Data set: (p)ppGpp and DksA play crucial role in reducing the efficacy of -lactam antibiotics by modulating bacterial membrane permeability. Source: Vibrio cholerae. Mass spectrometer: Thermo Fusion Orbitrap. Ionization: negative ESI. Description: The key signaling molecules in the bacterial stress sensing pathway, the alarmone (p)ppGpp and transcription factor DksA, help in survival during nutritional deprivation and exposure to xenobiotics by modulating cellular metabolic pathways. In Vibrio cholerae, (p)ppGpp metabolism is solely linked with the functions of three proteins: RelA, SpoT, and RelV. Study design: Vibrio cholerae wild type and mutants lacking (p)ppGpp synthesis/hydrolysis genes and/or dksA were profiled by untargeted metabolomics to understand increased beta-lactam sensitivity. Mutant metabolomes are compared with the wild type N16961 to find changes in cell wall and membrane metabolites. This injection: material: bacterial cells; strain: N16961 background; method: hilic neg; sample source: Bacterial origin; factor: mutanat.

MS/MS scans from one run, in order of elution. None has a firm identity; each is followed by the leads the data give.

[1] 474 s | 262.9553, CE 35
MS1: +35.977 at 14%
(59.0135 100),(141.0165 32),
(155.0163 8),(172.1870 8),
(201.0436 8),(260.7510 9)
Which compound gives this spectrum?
Reads as salt cluster ion (C4H6O8ClNa2-). This scan alone may not settle the call. Confidence 0.95.

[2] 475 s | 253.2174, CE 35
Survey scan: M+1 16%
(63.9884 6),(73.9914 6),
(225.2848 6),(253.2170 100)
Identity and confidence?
Tentative composition C16H29O2-.

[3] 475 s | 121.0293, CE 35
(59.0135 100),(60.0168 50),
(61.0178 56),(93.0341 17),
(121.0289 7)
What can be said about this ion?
C7H5O2-; most likely C7H6O2 as [M-H]-. No structure assigned.

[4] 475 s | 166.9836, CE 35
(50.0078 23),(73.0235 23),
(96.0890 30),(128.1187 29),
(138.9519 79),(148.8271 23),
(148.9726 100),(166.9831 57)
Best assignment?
Mass differences fit H2O to 148.9726, C2H4 to 138.9519.

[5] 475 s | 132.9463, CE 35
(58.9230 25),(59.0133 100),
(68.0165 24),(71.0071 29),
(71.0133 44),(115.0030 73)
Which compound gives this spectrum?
Not annotated.

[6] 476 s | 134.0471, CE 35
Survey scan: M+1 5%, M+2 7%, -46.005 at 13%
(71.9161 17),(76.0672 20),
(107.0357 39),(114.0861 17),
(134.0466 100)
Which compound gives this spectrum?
The ion is C5H4N5-. This scan alone may not settle the call.

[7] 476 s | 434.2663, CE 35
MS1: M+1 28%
(59.0133 10) [C2H3O2-],(116.9717 13),
(126.9124 3),(138.8735 3),
(141.0160 3),(152.8394 3),
(265.0041 3),(374.2443 100) [C21H32N3O3-],
(375.2466 4)
Annotation?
Tentative composition C23H36N3O5-. This spectrum alone may not be enough to confirm it. Confidence 0.66.
Ranked candidates for C21H33N3O3 [M+CH3COO]-: 0.31 CC(C)(C)C(=O)Nc1cc(NC(=O)C(C)(C)C)cc(NC(=O)C(C)(C)C)c1; 0.69 not listed

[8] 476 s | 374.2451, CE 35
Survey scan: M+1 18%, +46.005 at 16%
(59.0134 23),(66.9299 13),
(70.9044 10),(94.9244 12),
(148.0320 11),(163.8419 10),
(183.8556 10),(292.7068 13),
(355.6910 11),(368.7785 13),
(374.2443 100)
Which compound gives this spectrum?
Tentative composition C21H32N3O3-. This ion alone may not settle the call.

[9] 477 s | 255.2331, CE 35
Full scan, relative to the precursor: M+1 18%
(59.0135 75) [C2H3O2-],(60.0166 3),
(76.9095 2),(116.9719 5),
(156.2005 2),(179.1235 3),
(255.2326 100) [precursor]
Identity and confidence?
C16H31O2-; most likely C16H32O2 as [M-H]-. No structure assigned. Confidence 0.86.
Ranked candidates for C16H32O2 [M-H]-: 0.14 Tetradecyl acetate, CCCCCCCCCCCCCCOC(C)=O; 0.04 tetradecan-2-yl acetate, CCCCCCCCCCCCC(C)OC(C)=O; 0.03 tetradecan-7-yl acetate, CCCCCCCC(CCCCCC)OC(C)=O; 0.79 not listed

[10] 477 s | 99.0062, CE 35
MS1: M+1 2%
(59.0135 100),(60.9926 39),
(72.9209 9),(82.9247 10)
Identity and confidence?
Reads as salt cluster ion (C2H4O3Na-). This scan alone may not settle the call. Confidence 0.95.

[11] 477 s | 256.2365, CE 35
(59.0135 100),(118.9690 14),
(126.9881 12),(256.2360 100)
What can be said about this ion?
C16H31O2-; most likely C16H32O2 as [M-H]-. No structure assigned. The selected precursor is its M+1 isotope peak. Confidence 0.80.

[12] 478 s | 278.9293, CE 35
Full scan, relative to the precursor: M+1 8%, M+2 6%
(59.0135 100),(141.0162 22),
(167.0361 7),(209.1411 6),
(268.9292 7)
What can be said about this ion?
Reads as salt cluster ion (C4H6O8ClNaK-). This scan alone may not settle the call. Confidence 0.94.

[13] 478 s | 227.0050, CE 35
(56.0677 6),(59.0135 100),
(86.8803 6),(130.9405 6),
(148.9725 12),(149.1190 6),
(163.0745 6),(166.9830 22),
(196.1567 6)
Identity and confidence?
Ranked ion formulas (unconfirmed): C6H11O5S2- 0.10. The spectrum may be mixed.

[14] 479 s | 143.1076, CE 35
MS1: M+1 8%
(59.0135 100) [C2H3O2-],(60.9926 3),
(61.0176 5),(80.9164 3),
(99.0058 5),(143.1073 19) [precursor]
Best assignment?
C8H15O2-; most likely C8H16O2 as [M-H]-. No structure assigned. This scan alone may not settle the call. Confidence 0.74.
Ranked candidates for C8H16O2 [M-H]-: 0.27 octanoate, CCCCCCCC(=O)O; 0.03 Hexyl acetate, CCCCCCOC(C)=O; 0.70 not listed

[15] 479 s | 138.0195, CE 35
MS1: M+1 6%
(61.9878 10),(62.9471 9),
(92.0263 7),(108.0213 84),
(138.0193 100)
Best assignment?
The ion is C6H4NO3-.

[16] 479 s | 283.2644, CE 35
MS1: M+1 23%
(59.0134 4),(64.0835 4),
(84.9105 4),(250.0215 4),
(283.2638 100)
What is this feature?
Tentative composition C18H35O2-.

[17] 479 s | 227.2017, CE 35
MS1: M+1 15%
(52.9743 7),(55.9193 6),
(57.8955 9),(59.0135 100) [C2H3O2-],
(166.9831 13),(227.2011 81) [precursor]
What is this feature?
C14H27O2-; most likely C14H28O2 as [M-H]-. No structure assigned. Confidence 0.76.
Ranked candidates for C14H28O2 [M-H]-: 0.25 Dodecyl acetate, CCCCCCCCCCCCOC(C)=O; 0.75 not listed

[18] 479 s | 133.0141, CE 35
(59.0134 100) [C2H3O2-],(65.0891 33),
(66.9432 31),(71.0134 79) [C3H3O2-],
(84.9062 34),(102.8897 32),
(107.0519 34),(115.0032 69) [C4H3O4-]
Annotation?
The ion is C4H5O5-. This scan alone may not settle the call. Confidence 0.98. The spectrum may be mixed.

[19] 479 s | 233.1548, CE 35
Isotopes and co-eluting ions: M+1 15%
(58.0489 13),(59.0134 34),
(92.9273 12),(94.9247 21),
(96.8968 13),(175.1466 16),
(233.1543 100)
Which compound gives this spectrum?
Tentative composition C15H21O2-.

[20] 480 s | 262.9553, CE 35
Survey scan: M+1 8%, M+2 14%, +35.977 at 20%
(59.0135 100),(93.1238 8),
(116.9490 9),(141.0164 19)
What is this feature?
Reads as salt cluster ion (C4H4O6ClF3Na-). Confidence 0.96.

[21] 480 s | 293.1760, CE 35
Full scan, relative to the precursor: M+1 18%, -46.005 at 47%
(68.9395 17),(96.9691 30),
(123.8287 21),(127.9004 20),
(178.0009 18),(220.1468 41) [C14H20O2-•],
(221.1542 100) [C14H21O2-],(227.2690 19),
(236.1047 41) [C13H16O4-•]
Annotation?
The ion is C17H25O4-. This scan alone may not settle the call. Confidence 0.98.

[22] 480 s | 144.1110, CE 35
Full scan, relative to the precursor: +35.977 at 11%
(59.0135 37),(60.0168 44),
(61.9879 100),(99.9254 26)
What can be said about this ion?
Tentative composition C8H15O2-. The selected precursor is its M+1 isotope peak.
